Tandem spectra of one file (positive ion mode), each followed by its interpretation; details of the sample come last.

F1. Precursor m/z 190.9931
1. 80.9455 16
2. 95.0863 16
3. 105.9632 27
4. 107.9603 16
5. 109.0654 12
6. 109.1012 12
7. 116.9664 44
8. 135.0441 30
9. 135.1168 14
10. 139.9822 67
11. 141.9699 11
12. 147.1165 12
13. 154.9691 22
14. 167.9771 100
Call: Reads as inorganic or metal-containing ion. RT 363 s.

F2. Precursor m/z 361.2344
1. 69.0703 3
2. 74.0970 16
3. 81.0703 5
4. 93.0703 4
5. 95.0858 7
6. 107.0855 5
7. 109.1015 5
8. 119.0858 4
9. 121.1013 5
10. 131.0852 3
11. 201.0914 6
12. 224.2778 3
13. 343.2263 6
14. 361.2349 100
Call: Ion C20H34NaO4+, likely [M+Na]+ of C20H34O4; structure open. This ion alone may not settle the call. RT 355 s.
Peak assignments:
361.2349 precursor
131.0852 C10H11+
119.0858 C9H11+
109.1015 C8H13+
107.0855 C8H11+
95.0858 C7H11+
93.0703 C7H9+
81.0703 C6H9+
69.0703 C5H9+

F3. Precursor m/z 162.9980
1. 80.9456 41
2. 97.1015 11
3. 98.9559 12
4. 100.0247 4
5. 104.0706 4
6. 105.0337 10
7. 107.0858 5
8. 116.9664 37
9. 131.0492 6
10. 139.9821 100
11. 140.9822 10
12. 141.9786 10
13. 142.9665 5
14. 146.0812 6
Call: Reads as inorganic or metal-containing ion. RT 355 s.

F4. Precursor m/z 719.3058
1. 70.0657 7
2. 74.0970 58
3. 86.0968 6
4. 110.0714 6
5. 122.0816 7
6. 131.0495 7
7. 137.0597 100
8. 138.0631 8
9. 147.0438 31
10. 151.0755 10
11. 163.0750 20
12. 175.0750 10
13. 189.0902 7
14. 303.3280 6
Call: Tentative composition C40H47O12+. RT 357 s.
Peak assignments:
189.0902 C12H13O2+
175.0750 C11H11O2+
163.0750 C10H11O2+
151.0755 C9H11O2+
147.0438 C9H7O2+
137.0597 C8H9O2+
131.0495 C9H7O+

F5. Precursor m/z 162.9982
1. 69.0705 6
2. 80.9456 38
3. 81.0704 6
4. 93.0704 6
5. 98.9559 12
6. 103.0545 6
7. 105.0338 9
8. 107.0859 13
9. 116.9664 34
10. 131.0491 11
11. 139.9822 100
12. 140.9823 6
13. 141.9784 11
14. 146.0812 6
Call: Reads as inorganic or metal-containing ion. RT 372 s.

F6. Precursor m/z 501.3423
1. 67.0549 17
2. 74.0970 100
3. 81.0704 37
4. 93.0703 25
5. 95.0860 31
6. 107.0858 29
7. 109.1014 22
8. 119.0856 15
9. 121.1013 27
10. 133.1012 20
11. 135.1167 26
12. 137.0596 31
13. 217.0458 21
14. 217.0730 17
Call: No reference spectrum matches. No formula scored well. Low-mass fragments fit 119.0856 C9H11+, 109.1014 C8H13+, 107.0858 C8H11+, 95.0860 C7H11+, 93.0703 C7H9+, 81.0704 C6H9+. RT 369 s.

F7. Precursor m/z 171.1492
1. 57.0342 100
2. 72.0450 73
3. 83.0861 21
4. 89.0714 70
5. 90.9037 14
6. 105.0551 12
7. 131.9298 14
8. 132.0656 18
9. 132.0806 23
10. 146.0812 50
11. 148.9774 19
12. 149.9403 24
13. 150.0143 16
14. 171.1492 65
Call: Ion C9H19N2O+, likely [M+H]+ of C9H18N2O; structure open. RT 363 s.
Peak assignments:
171.1492 precursor
89.0714 C3H9N2O+ (loss of C6H10)
83.0861 C6H11+ (loss of C3H8N2O)
72.0450 C3H6NO+ (loss of C6H13N)
57.0342 C3H5O+

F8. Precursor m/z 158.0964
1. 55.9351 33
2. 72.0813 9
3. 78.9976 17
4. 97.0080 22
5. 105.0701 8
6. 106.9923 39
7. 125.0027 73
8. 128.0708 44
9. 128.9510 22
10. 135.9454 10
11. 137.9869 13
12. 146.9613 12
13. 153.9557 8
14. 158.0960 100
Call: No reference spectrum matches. No formula scored well. Low-mass fragments fit 105.0701 C8H9+. RT 367 s.

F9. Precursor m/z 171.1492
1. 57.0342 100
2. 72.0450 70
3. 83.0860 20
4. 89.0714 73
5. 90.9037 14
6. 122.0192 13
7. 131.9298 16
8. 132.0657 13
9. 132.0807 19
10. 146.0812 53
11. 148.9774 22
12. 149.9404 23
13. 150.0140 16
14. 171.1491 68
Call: Ion C9H19N2O+, likely [M+H]+ of C9H18N2O; structure open. RT 369 s.
Peak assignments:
171.1491 precursor
89.0714 C3H9N2O+ (loss of C6H10)
83.0860 C6H11+ (loss of C3H8N2O)
72.0450 C3H6NO+ (loss of C6H13N)
57.0342 C3H5O+

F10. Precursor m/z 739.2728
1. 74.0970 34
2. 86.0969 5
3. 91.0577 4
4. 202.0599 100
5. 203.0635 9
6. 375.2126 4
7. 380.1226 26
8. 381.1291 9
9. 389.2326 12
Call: Tentative composition C40H44NaO12+. RT 359 s.
Peak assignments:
389.2326 C23H33O5+
380.1226 C20H21NaO6+•
202.0599 C10H11NaO3+•

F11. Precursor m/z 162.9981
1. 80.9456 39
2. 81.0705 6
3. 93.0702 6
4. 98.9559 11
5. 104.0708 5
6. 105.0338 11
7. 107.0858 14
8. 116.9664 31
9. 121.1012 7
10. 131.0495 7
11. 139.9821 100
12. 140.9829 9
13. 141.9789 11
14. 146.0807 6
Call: Reads as inorganic or metal-containing ion. RT 366 s.

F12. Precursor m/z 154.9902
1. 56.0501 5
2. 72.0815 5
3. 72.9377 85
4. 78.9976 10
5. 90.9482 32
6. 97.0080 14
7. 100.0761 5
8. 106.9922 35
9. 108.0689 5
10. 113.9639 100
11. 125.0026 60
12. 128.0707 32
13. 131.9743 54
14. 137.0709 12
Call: Probably not a sample metabolite as such: iron adduct ion, FeC4H7N2O+. RT 372 s.

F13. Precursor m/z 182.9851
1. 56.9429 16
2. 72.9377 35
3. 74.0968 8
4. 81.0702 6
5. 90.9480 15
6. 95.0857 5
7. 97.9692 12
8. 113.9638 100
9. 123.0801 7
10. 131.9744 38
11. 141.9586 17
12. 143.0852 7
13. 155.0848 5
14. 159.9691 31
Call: Reads as inorganic or metal-containing ion. RT 359 s.

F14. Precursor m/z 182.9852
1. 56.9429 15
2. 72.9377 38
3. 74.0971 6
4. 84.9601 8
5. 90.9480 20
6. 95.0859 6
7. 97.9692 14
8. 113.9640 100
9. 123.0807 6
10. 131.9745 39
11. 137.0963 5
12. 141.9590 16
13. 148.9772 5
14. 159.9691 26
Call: Reads as inorganic or metal-containing ion. RT 368 s.

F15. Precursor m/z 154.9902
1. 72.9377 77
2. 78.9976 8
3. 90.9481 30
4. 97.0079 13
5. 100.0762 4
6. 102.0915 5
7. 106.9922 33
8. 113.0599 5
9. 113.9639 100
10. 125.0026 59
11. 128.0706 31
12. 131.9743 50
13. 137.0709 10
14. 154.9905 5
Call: Probably not a sample metabolite as such: iron adduct ion, FeC4H7N2O+. RT 356 s.

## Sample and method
Source given for the study: environmental samples
Acquired on: Q Exactive HF
Preparation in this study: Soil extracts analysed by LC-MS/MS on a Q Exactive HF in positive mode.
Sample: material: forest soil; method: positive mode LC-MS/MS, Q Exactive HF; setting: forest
Project: Tuebingen Forest Soil Meta-Metabolome
